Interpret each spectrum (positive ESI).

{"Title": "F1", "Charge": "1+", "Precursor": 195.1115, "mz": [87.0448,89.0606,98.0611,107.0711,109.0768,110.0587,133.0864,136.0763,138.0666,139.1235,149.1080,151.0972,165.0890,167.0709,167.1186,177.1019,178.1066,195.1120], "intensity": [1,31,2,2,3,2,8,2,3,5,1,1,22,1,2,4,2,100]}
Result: Best ion formula, uncertain: C8H16N2NaO2+. This ion alone may not settle the call. tR 69 s.
Fragment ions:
  195.1120 C8H16N2NaO2+ precursor
  136.0763 C8H10NO+
  110.0587 C4H9NNaO+
  109.0768 C6H9N2+
  98.0611 C5H8NO+

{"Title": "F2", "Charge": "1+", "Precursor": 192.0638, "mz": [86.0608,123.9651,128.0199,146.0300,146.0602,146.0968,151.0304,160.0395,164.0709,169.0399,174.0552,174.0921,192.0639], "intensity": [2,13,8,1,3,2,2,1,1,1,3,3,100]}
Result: Low-mass fragments fit 86.0608 C4H8NO+. tR 71 s.

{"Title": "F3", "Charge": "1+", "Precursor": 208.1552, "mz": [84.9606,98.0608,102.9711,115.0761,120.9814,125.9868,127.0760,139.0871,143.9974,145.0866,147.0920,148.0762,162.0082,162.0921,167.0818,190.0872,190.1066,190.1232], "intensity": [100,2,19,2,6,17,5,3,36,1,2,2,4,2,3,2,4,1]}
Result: Best ion formula, uncertain: C9H22NO4+. This ion alone may not settle the call. Much of the strong signal is not assigned to this ion. tR 71 s.

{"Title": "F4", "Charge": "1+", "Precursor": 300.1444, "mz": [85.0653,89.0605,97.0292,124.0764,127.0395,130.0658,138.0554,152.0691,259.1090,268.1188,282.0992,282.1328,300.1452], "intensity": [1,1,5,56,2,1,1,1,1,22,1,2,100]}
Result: C14H22NO6+; most likely C14H21NO6 as [M+H]+. No structure assigned. tR 71 s.
Fragment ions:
  300.1452 C14H22NO6+ precursor
  268.1188 C13H18NO5+
  124.0764 C7H10NO+
  97.0292 C5H5O2+

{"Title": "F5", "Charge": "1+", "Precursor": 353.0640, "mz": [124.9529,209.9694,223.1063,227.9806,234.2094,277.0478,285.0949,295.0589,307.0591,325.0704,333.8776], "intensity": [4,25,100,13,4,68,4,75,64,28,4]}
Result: Neutral losses: CO to 325.0704, CH2O2 to 307.0591. tR 72 s.

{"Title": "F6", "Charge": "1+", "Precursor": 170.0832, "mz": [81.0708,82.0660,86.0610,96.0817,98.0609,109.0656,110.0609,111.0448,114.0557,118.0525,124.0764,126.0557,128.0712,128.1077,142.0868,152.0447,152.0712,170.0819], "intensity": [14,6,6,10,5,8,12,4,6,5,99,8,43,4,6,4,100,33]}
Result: Neutral losses: C2H4O2 to 110.0609, C2H2O3 to 96.0817. Low-mass fragments fit 152.0712 C8H10NO2+, 142.0868 C7H12NO2+, 128.0712 C6H10NO2+, 126.0557 C6H8NO2+, 124.0764 C7H10NO+, 114.0557 C5H8NO2+, 110.0609 C6H8NO+, 109.0656 C7H9O+, 98.0609 C5H8NO+, 96.0817 C6H10N+, 86.0610 C4H8NO+, 82.0660 C5H8N+, 81.0708 C6H9+. tR 72 s.

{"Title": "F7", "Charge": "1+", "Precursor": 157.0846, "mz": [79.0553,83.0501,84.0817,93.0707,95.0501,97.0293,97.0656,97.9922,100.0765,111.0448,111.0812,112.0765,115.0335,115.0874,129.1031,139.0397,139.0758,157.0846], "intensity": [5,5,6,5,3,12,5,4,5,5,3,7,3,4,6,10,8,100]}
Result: Low-mass fragments fit 115.0874 C5H11N2O+, 112.0765 C6H10NO+, 111.0448 C6H7O2+, 100.0765 C5H10NO+, 97.0293 C5H5O2+, 84.0817 C5H10N+, 83.0501 C5H7O+. tR 72 s.

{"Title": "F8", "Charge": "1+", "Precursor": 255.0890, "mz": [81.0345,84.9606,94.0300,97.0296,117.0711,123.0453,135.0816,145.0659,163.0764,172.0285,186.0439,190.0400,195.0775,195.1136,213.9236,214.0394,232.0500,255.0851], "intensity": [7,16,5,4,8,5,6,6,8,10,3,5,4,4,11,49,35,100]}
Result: Neutral losses: C5H8O4 to 123.0453. Low-mass fragments fit 135.0816 C9H11O+, 123.0453 C7H7O2+, 117.0711 C9H9+, 81.0345 C5H5O+. tR 73 s.

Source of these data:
Organism: Epicoccum nigrum
Mass spectrometer: Q Exactive
Preparation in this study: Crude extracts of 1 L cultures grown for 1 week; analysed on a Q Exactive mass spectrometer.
This injection: material: crude extract of culture; setting: dark; time: 1 week; strain: cf0051
Data set: Florida Citrus Strains crude extracts - 02212020
Keywords: citrus
